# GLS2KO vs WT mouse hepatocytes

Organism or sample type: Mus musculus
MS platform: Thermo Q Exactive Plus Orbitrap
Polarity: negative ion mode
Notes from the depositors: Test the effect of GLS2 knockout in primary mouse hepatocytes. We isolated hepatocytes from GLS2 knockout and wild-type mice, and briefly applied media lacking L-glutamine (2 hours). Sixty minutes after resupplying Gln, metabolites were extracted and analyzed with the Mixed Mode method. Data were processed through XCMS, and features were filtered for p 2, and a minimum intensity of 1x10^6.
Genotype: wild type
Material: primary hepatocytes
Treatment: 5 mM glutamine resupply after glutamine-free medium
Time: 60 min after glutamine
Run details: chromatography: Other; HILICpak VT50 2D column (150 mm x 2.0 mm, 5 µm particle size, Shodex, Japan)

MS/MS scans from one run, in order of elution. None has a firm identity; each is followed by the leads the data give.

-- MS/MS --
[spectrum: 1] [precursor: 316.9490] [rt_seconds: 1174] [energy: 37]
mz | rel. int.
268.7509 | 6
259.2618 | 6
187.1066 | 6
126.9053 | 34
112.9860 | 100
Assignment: Reads as inorganic or metal-containing ion. The spectrum may be mixed.

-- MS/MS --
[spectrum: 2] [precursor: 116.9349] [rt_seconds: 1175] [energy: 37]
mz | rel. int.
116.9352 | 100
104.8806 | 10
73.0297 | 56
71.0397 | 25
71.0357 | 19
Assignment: Ion formula probably C3H2Br-. The spectrum may be mixed.

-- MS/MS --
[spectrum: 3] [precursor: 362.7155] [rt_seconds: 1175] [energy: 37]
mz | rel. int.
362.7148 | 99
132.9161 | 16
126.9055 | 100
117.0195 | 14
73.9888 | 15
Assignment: Reads as inorganic or metal-containing ion.

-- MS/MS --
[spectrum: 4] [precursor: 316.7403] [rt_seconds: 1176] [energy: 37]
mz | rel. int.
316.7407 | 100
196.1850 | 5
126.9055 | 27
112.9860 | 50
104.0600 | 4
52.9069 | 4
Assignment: Reads as inorganic or metal-containing ion.

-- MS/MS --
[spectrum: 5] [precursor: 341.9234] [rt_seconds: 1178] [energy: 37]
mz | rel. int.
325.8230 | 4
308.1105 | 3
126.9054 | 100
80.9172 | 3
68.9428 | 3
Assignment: Reads as inorganic or metal-containing ion.

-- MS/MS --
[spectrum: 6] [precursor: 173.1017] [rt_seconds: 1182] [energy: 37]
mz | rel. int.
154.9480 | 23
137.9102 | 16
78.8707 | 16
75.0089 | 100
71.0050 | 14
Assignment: C8H14NO3-; most likely C8H15NO3 as [M-H]-. No structure assigned. What was isolated is the M+1 isotope of that ion.

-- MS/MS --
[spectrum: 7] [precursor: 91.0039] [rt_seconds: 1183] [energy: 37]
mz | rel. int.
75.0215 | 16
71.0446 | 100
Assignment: Ion formula probably C2H3O4-. This scan alone may not settle the call. Some main peaks are unassigned, so the spectrum may be mixed.

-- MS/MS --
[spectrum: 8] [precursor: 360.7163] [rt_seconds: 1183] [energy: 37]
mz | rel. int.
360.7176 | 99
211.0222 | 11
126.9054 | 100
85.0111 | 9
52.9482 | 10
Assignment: Reads as inorganic or metal-containing ion.

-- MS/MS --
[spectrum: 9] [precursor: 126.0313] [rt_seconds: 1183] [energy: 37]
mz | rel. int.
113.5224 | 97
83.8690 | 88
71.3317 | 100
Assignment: The ion is C4H4N3O2-. This scan alone may not settle the call. Some main peaks are unassigned, so the spectrum may be mixed. The spectrum may be mixed.

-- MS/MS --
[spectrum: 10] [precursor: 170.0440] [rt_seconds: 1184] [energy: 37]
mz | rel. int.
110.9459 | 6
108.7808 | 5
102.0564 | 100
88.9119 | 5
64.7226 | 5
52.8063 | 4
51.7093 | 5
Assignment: The ion is C5H9NNaO4-. Another ion of the same compound would help confirm this.
Peaks:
- 102.0564 C4H8NO2- loss of CHNaO2

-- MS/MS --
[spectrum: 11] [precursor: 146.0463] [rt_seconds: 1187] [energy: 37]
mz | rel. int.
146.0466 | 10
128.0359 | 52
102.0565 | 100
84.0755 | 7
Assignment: Tentatively glutamic acid, NC(CCC(=O)O)C(=O)O or a related isomer (C5H9NO4, [M-H]-).
Candidates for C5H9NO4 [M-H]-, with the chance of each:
- glutamic acid, NC(CCC(=O)O)C(=O)O 0.43
- threo-beta-Methylaspartic acid, CC(C(=O)O)C(N)C(=O)O 0.13
- 3-Aminopentanedioic acid, NC(CC(=O)O)CC(=O)O 0.11
- something else 0.33
Peaks:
- 146.0466 C5H8NO4- (precursor)
- 128.0359 C5H6NO3- loss of H2O
- 102.0565 C4H8NO2- loss of CO2

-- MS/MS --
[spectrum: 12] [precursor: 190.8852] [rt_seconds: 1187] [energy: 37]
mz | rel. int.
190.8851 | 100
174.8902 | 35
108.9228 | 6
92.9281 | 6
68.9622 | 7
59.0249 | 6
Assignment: Reads as inorganic or metal-containing ion.

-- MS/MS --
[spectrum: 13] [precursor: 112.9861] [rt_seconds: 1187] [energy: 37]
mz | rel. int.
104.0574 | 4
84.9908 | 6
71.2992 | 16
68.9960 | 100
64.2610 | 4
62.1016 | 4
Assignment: C2F3O2-; most likely C2HF3O2 as [M-H]-. No structure assigned. Likely class: Carboxylic acids and derivatives.
Candidates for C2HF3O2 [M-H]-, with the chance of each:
- Trifluoroacetic acid, O=C(O)C(F)(F)F 0.48
- 2,2-difluoro-2-hydroxyacetyl fluoride, O=C(F)C(O)(F)F 0.14
- fluoro 2,2-difluoroacetate, O=C(OF)C(F)F 0.03
- something else 0.35
Peaks:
- 84.9908 CF3O- loss of CO
- 68.9960 CF3- loss of CO2

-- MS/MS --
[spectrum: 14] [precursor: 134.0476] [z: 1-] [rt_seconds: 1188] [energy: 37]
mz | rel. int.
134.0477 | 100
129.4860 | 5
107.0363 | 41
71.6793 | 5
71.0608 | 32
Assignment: The ion is C5H4N5-. This scan alone may not settle the call.

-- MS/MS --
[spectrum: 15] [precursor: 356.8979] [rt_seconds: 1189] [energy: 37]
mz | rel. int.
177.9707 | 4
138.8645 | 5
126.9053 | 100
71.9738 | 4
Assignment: Reads as inorganic or metal-containing ion.

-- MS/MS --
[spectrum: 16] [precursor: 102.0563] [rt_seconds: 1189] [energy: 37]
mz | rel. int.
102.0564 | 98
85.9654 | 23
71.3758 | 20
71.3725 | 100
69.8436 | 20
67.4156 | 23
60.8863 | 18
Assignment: The ion is C4H8NO2-. This scan alone may not settle the call. Some main peaks are unassigned, so the spectrum may be mixed.

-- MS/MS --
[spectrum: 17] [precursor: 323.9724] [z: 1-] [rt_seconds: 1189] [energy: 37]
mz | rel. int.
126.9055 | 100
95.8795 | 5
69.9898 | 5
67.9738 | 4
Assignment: Reads as inorganic or metal-containing ion.

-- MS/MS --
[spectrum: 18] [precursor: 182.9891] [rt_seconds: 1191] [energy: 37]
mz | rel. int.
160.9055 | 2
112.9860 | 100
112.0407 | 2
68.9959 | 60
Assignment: The ion is C3HF6O2-. This scan alone may not settle the call.
Peaks:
- 112.9860 C2F3O2- loss of CHF3
- 68.9959 CF3- loss of C2HF3O2

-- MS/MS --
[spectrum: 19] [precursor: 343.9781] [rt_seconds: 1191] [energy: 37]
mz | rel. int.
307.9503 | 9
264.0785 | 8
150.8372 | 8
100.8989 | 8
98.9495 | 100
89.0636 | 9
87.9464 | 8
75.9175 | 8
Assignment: Reads as inorganic or metal-containing ion.

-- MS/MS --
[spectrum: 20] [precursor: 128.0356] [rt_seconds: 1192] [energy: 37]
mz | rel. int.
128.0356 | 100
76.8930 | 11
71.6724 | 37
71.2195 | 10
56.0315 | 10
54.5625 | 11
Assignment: Ion formula probably C5H6NO3-. Another ion of the same compound would help confirm this.

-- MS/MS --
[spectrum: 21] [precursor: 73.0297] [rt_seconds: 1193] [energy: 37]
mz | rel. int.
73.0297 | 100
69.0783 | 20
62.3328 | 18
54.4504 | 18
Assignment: The ion is C3H5O2-. Possibly formed in the source. The spectrum may be mixed.

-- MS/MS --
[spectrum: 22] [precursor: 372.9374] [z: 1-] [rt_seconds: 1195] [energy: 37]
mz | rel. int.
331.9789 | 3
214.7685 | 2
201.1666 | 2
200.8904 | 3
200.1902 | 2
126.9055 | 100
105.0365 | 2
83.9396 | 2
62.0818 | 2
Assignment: Reads as inorganic or metal-containing ion.
